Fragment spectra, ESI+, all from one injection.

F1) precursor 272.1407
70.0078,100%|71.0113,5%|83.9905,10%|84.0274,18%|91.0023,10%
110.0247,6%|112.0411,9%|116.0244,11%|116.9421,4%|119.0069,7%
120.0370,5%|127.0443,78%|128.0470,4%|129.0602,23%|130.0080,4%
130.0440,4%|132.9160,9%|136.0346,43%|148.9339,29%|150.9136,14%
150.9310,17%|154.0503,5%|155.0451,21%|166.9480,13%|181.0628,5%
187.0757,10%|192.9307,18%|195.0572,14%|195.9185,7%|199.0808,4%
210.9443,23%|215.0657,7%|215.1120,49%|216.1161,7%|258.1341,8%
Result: No confident match or formula. Retention 32 s.

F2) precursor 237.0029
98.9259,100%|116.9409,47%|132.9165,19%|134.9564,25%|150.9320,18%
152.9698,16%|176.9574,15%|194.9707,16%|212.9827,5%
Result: Likely inorganic or metal-containing ion. Retention 83 s.

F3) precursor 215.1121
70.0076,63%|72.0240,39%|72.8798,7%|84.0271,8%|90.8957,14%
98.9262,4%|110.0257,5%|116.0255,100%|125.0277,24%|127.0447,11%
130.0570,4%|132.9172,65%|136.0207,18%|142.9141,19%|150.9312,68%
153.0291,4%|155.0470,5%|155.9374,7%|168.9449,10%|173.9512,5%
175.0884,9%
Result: Likely inorganic or metal-containing ion. A better scan would help confirm this. Retention 25 s.

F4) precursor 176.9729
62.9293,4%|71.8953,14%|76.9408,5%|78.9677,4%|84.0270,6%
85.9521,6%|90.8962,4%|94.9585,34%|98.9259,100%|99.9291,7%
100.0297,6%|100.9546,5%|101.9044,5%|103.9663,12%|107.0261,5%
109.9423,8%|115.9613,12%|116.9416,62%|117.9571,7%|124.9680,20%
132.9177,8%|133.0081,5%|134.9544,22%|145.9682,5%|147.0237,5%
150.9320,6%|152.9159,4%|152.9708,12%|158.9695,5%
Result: Likely inorganic or metal-containing ion. Retention 69 s.

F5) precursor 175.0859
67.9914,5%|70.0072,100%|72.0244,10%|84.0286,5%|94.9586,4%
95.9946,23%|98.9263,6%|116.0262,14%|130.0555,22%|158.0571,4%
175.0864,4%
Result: Likely inorganic or metal-containing ion. A better scan would help confirm this. Retention 16 s.

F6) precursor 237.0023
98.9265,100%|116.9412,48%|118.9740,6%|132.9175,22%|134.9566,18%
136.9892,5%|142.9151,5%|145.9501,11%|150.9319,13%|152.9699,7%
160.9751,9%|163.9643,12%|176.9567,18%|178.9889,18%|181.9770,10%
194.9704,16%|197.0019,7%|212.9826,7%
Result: Likely inorganic or metal-containing ion. Retention 12 s.

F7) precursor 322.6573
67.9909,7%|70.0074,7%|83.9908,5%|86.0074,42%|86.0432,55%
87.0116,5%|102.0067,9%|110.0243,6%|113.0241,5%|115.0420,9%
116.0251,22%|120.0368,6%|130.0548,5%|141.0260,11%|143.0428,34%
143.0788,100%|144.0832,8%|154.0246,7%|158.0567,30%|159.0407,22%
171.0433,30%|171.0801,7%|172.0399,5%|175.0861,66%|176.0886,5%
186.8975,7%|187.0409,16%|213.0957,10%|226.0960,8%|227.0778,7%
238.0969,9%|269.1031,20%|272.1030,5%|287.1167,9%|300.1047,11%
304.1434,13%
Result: No confident match or formula. Retention 58 s.

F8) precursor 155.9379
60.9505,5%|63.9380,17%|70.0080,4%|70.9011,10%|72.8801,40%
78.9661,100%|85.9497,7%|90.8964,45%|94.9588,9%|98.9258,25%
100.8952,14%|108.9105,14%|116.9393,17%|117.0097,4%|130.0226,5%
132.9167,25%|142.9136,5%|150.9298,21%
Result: Likely inorganic or metal-containing ion. Retention 51 s.

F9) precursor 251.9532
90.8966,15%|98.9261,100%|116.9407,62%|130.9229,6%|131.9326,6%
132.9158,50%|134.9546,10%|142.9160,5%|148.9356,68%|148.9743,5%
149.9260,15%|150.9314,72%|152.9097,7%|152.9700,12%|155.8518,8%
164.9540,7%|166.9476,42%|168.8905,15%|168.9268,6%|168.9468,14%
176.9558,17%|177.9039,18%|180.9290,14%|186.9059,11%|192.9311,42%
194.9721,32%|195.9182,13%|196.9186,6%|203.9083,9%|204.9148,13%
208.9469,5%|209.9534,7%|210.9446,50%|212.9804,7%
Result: Likely inorganic or metal-containing ion. Retention 11 s.

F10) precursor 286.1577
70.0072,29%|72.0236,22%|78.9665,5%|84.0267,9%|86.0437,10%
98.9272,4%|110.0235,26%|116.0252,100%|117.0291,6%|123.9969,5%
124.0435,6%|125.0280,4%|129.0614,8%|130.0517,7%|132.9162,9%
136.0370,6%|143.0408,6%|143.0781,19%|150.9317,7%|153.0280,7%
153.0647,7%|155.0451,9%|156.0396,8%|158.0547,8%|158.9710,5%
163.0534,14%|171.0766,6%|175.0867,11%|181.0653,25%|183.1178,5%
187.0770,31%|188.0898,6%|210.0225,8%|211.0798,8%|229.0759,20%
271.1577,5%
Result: Unknown. Retention 32 s.

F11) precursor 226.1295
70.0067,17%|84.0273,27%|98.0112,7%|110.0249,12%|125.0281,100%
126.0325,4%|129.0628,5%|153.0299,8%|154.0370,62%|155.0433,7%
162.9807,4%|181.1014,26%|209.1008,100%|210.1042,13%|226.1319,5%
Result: Ion formula probably C8H20NO6+. The call may need more than this one scan. Some main peaks are unassigned, so the spectrum may be mixed. Retention 23 s.

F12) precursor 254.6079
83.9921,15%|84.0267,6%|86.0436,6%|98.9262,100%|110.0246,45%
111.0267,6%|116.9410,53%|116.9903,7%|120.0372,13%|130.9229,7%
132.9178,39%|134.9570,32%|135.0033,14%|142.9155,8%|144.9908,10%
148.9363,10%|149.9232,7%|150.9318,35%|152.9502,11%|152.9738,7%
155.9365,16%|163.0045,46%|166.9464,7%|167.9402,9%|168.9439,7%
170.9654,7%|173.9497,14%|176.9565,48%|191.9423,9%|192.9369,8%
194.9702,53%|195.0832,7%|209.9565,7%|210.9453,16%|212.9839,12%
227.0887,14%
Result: Likely inorganic or metal-containing ion. Retention 54 s.

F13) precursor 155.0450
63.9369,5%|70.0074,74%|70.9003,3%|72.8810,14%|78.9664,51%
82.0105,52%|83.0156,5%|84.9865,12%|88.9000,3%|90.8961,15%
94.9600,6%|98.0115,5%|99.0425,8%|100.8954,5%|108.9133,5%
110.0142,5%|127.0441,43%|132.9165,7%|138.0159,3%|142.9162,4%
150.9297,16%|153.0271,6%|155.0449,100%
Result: Likely inorganic or metal-containing ion. A better scan would help confirm this. Retention 24 s.

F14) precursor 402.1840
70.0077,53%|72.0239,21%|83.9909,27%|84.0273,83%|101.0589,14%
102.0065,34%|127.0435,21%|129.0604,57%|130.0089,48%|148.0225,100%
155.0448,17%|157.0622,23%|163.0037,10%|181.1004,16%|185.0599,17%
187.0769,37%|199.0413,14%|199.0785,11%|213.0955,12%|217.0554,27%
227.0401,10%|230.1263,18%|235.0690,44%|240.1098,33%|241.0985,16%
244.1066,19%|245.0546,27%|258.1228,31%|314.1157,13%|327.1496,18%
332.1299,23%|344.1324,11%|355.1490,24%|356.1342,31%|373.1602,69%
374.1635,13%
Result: Neutral losses: C2H5NO2 to 327.1496. Retention 56 s.

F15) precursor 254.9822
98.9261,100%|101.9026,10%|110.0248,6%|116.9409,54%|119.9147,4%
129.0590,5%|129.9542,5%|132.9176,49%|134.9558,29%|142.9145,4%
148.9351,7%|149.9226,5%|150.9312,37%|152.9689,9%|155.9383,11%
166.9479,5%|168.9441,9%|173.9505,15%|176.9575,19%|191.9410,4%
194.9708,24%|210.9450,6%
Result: Likely inorganic or metal-containing ion. Retention 73 s.

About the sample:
Species: Bacteroides thetaiotaomicron
MS platform: impact HD
Preparation in this study: Cultures in diluted BHI, anaerobic, 48 h; extracted with 50% methanol-water; UltiMate 3000 UPLC, Kinetex C18 column (50x2.1 mm, 1.7 um), Maxis Impact Q-TOF, ESI positive mode.
Run details: time: 48 h; treatment: coffee extract; setting: anaerobic; medium: diluted BHI; extract: 50% methanol-water; strain: VPI-5482
Project: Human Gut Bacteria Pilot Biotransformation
